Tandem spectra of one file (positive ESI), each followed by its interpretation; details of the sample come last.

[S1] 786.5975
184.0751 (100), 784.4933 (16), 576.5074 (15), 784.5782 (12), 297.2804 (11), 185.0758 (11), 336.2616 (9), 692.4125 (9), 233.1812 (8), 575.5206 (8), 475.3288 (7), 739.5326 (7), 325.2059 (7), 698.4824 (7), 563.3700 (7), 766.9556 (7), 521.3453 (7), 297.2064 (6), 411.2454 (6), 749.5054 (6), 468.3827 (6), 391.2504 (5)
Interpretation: Ion formula probably C44H85NO8P+. Class: Glycerophospholipids. Retention time: 639 s.
Peaks: 184.0751 = C12H10NO+; 297.2064 = C17H29O4+; 468.3827 = C24H55NO5P+; 563.3700 = C29H56O8P+; 575.5206 = C41H67O+

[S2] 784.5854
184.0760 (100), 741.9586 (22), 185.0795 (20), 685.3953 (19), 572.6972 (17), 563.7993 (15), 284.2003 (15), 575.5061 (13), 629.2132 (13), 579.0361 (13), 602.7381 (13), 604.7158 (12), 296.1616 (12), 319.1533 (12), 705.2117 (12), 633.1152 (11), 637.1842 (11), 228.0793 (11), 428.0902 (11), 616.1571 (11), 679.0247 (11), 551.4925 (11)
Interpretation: Probably PC 36:3, C44H82NO8P, as [M+H]+. Retention time: 383 s.

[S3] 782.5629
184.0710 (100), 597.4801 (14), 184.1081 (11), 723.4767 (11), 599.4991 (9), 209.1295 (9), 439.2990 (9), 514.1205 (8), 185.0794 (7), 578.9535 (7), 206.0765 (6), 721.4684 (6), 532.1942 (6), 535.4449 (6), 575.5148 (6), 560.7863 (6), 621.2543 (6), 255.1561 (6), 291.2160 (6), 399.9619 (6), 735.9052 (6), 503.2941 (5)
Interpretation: Ion formula probably C42H82NNaO8P+. Another ion of the same compound would help confirm this. Retention time: 427 s.
Peaks: 255.1561 = C12H24NaO4+; 291.2160 = C15H31O5+; 599.4991 = C37H68NaO4+

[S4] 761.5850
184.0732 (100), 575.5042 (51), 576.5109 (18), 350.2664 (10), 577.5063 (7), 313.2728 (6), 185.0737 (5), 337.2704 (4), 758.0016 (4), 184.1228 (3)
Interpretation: A weak lead: PC 34:1, C42H82NO8P, [M+H]+. The selected precursor is its M+1 isotope peak. Retention time: 565 s.

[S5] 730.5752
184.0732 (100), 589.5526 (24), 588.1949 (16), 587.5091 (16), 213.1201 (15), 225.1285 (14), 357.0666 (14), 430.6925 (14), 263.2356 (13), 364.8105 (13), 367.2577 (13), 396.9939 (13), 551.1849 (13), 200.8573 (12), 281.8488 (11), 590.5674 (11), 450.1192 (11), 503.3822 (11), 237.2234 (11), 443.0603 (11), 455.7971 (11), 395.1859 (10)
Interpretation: Ion formula probably C41H81NO7P+. Retention time: 472 s.

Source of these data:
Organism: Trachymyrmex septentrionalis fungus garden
Acquired on: maXis
Study design: Fungus garden samples from the ant Trachymyrmex septentrionalis were collected at several sites and extracted for untargeted LC-MS/MS. The data serve as a test set for the Network Annotation Propagation tool, with no experimental comparison.
Extract: dichloromethane/methanol
Material: fungus garden
Method: C18 reversed phase, ESI, maXis Q-TOF
Project: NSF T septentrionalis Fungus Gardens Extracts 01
